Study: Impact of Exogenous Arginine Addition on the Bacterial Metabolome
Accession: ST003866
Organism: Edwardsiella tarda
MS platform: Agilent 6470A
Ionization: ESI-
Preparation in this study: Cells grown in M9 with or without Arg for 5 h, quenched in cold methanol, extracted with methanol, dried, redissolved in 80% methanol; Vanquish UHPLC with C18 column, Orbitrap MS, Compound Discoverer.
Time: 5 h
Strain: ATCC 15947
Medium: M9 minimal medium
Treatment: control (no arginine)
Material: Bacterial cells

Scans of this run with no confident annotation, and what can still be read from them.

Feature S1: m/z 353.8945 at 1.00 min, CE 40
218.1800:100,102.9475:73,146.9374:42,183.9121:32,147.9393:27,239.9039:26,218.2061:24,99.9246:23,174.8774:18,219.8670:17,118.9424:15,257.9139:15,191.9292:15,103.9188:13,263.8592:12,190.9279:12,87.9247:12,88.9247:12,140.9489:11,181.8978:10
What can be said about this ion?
Likely inorganic or metal-containing ion. Estimated probability 0.80. The spectrum may be mixed.

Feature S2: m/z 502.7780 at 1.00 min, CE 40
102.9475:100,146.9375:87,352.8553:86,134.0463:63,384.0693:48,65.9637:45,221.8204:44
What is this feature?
Likely inorganic or metal-containing ion. Estimated probability 0.80. The spectrum may be mixed.

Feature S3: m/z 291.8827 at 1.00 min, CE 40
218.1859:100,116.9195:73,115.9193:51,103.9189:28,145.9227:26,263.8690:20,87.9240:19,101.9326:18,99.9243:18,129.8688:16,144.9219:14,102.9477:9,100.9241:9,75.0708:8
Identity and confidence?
Likely inorganic or metal-containing ion. Estimated probability 0.80. The spectrum may be mixed.

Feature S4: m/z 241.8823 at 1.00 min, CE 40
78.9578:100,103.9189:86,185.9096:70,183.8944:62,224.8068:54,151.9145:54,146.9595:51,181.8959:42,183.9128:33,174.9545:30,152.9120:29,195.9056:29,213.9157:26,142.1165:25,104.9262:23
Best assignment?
Likely inorganic or metal-containing ion. Estimated probability 0.80. The spectrum may be mixed.

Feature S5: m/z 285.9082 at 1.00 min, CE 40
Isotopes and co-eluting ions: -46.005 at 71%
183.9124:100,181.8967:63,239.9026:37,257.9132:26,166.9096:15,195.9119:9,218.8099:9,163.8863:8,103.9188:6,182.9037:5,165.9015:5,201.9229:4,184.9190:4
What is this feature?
Likely inorganic or metal-containing ion. Estimated probability 0.80.

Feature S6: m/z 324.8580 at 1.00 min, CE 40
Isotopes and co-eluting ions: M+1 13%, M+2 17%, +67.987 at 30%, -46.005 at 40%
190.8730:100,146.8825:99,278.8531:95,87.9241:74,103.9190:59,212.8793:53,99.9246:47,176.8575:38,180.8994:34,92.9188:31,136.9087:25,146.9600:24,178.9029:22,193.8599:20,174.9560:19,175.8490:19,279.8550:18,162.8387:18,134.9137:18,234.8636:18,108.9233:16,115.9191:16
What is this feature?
Likely inorganic or metal-containing ion. Estimated probability 0.80.

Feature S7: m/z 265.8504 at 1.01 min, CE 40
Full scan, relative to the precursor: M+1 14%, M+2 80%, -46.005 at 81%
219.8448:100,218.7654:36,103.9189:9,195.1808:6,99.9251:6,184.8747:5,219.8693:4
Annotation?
Likely inorganic or metal-containing ion. Estimated probability 0.80.

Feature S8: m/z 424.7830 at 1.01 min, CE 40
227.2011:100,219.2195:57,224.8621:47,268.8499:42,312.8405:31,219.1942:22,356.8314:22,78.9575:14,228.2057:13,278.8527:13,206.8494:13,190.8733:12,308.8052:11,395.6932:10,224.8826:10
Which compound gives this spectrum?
Likely inorganic or metal-containing ion. Estimated probability 0.80. The spectrum may be mixed.

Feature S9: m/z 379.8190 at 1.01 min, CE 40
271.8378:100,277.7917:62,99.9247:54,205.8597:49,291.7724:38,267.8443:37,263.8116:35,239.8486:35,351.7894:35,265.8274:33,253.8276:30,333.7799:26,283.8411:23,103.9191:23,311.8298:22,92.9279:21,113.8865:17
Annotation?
Likely inorganic or metal-containing ion. Estimated probability 0.80. The spectrum may be mixed.

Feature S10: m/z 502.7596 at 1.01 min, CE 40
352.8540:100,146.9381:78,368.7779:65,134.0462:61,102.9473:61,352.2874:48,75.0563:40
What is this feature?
Likely inorganic or metal-containing ion. Estimated probability 0.80. The spectrum may be mixed.

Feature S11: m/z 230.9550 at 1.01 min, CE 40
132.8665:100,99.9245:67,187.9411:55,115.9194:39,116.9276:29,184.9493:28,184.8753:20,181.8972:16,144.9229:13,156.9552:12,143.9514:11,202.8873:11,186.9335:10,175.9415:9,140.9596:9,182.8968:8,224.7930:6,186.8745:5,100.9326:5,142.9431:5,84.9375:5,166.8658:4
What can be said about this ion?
Likely inorganic or metal-containing ion. Estimated probability 0.80. The spectrum may be mixed.

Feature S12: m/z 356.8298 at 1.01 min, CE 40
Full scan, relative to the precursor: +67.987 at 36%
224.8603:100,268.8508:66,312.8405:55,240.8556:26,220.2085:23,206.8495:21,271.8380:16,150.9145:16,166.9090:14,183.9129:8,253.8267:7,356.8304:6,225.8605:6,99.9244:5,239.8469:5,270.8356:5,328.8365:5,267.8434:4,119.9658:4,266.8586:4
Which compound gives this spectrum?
Likely inorganic or metal-containing ion. Estimated probability 0.80.

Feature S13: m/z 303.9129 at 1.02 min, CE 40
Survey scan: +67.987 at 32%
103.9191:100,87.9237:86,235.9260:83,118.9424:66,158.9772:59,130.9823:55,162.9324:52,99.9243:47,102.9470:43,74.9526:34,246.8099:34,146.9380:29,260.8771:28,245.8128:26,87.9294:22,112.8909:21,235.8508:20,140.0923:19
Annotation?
Likely inorganic or metal-containing ion. Estimated probability 0.80.

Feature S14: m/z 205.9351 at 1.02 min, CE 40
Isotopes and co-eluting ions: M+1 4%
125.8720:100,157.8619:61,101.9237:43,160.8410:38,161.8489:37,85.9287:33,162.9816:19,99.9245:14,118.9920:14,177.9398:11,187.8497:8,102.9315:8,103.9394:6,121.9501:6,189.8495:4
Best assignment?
Likely inorganic or metal-containing ion. Estimated probability 0.80.

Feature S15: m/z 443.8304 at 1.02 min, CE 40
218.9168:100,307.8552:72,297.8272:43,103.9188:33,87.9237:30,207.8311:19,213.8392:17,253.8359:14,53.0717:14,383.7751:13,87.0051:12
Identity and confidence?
Likely inorganic or metal-containing ion. Estimated probability 0.80. The spectrum may be mixed.

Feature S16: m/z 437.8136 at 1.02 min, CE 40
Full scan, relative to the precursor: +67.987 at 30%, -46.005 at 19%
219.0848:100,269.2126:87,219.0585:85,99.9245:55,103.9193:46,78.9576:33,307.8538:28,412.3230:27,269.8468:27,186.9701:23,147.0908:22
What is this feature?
Likely inorganic or metal-containing ion. A better scan would help confirm this. Estimated probability 0.78.

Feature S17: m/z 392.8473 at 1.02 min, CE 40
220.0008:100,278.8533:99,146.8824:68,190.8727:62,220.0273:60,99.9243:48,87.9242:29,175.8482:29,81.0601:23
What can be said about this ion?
Likely inorganic or metal-containing ion. Estimated probability 0.80.

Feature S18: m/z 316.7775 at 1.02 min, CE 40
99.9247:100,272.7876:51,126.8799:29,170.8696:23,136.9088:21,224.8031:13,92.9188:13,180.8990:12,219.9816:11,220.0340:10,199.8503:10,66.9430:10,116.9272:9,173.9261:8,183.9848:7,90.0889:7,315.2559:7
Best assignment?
Likely inorganic or metal-containing ion. Estimated probability 0.80. The spectrum may be mixed.

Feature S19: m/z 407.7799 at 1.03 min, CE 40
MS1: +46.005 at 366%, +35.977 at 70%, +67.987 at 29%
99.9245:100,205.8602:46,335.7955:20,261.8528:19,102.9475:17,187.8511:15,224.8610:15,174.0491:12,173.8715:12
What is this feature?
Likely inorganic or metal-containing ion. Estimated probability 0.80.

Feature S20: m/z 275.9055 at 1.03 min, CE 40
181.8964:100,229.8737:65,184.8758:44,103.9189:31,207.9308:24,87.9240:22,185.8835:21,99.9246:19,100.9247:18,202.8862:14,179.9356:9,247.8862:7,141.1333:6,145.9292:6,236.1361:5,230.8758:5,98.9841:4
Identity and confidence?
Likely inorganic or metal-containing ion. Estimated probability 0.80. The spectrum may be mixed.

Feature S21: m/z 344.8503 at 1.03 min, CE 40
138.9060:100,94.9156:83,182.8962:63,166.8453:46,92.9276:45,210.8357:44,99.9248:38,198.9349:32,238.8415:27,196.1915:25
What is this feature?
Likely inorganic or metal-containing ion. Estimated probability 0.80. The spectrum may be mixed.

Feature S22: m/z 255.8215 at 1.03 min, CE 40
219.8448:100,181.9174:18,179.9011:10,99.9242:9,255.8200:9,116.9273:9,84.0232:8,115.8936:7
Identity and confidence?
Likely inorganic or metal-containing ion. Estimated probability 0.80.
